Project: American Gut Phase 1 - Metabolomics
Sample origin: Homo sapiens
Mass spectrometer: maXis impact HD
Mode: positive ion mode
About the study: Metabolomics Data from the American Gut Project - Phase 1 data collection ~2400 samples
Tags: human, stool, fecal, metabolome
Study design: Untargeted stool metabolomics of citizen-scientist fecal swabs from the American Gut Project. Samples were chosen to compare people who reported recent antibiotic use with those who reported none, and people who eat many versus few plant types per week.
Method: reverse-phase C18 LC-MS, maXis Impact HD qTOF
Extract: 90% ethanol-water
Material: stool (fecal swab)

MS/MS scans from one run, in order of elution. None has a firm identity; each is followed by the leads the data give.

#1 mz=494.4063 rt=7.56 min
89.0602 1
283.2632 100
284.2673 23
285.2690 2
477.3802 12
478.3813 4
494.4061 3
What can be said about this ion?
Composition C26H56NO7+; not identified further. Some main peaks are unassigned, so the spectrum may be mixed.

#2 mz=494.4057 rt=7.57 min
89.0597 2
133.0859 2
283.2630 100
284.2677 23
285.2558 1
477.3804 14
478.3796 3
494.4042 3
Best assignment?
Composition C26H56NO7+; not identified further. Some main peaks are unassigned, so the spectrum may be mixed.

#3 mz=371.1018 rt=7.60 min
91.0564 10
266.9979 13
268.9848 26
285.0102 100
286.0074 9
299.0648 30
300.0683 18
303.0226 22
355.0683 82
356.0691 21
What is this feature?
Likely siloxane background ion.

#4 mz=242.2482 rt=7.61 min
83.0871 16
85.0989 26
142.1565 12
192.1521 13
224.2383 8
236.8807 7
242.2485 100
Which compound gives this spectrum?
Best ion formula, uncertain: C15H32NO+.

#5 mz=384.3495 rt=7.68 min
93.0741 6
97.0637 7 C6H9O+
110.1032 8
111.0782 5
121.1030 8
165.1669 5
303.3065 8
321.3180 13
338.3423 100 C22H44NO+ loss of CH2O2
339.3460 17
Which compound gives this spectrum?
Composition C23H46NO3+; not identified further. A better scan would help confirm this.

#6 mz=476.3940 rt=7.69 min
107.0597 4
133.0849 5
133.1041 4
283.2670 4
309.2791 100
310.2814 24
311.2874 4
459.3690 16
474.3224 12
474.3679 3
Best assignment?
Composition C26H54NO6+; not identified further. Some main peaks are unassigned, so the spectrum may be mixed.

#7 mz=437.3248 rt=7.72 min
80.0542 2
98.9848 27
116.9956 1
201.1107 1 C10H17O4+
203.9801 2
247.0752 2
255.2152 2
269.2877 2
309.2802 1
437.3234 100 precursor
What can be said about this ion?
Best ion formula, uncertain: C24H46NaO5+. This ion alone may not settle the call.

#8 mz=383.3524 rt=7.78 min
95.0884 11
109.1005 100 C8H13+
127.1138 9
221.2291 7
304.3154 5
317.0954 6
321.3179 9
338.3456 17
365.3499 7
381.2991 7
Annotation?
Composition C24H47O3+; not identified further. A better scan would help confirm this.

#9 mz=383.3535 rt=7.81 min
81.0675 15
95.0862 10 C7H11+
97.1026 9
109.1013 100 C8H13+
110.1061 23
127.1180 11
128.1156 10
338.3392 32
365.3447 12
381.3125 11
What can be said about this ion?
C24H47O3+; most likely C24H46O3 as [M+H]+. No structure assigned. A better scan would help confirm this.

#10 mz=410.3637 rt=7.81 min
119.0788 4
137.1343 11
152.0812 5
154.0325 9
154.1218 100 C9H16NO+
155.1242 13
165.0924 5
226.1455 5
298.1800 6
410.3591 22 precursor
Annotation?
Best ion formula, uncertain: C25H48NO3+.

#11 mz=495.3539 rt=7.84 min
89.0589 26
119.0899 5
133.0877 14
155.0970 10
171.1390 8
177.1113 8
227.2014 6 C14H27O2+
298.2867 5
311.2930 100 C20H39O2+
312.2976 29
Which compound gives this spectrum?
Best ion formula, uncertain: C24H52N2O6P+. A better scan would help confirm this.

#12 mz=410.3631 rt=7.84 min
137.0957 5 C9H13O+
154.1232 100 C9H16NO+
155.1284 10
170.0573 4
199.1514 6
251.2491 4
327.2597 6
331.1828 4
351.1482 4
410.3622 18 precursor
Best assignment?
Best ion formula, uncertain: C25H48NO3+. A better scan would help confirm this.

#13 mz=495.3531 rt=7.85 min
89.0591 12
133.0869 15
155.0129 3
155.1028 3
171.1348 2
177.1119 13
221.1402 3
267.2673 3
311.2944 100 C20H39O2+
312.2963 25
Which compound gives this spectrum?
Best ion formula, uncertain: C24H52N2O6P+. A better scan would help confirm this.

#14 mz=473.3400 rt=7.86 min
89.0603 44
133.0857 30
171.1406 52
177.1115 25
199.1707 22
227.2006 39 C14H27O2+
228.2039 17
311.2943 100 C20H39O2+
312.3016 45
470.3607 20
What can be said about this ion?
[M+Na]+ of C31H46O2; probably Phylloquinone, CC(=CCC1=C(C)C(=O)c2ccccc2C1=O)CCCC(C)CCCC(C)CCCC(C)C or a near isomer. A better scan would help confirm this.
Candidates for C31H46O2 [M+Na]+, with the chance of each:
  Phylloquinone, CC(=CCC1=C(C)C(=O)c2ccccc2C1=O)CCCC(C)CCCC(C)CCCC(C)C: 0.41
  none of these: 0.59

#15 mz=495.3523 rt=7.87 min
87.0432 4
89.0591 25
123.1190 3
133.0862 26
177.1120 12
221.1386 5
267.2658 5
311.2954 100 C20H39O2+
312.2966 21
313.2982 3
Best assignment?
Best ion formula, uncertain: C24H52N2O6P+. A better scan would help confirm this.
